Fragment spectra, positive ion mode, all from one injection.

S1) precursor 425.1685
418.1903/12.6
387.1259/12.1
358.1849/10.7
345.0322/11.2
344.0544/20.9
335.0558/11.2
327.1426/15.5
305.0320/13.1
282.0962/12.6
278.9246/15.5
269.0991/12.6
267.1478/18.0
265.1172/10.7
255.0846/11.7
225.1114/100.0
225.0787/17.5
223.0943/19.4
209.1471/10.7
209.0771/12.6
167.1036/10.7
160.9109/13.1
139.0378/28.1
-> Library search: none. No confident formula. Retention time: 1.1 min.

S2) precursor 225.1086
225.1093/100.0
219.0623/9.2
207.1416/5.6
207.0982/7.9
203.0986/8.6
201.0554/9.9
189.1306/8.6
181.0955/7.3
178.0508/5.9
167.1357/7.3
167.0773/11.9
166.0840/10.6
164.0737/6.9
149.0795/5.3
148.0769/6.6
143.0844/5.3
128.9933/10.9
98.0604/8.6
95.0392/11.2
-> Best ion formula, uncertain: C10H18NaO4+. This scan alone may not settle the call. Retention time: 1.1 min.

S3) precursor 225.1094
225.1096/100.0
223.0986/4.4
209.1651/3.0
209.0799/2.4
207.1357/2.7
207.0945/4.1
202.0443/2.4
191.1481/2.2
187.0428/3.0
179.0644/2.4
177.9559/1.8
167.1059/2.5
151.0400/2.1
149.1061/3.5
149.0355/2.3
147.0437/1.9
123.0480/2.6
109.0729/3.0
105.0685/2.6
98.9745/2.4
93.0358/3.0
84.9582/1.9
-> Best ion formula, uncertain: C10H18NaO4+. This scan alone may not settle the call. Retention time: 1.1 min.
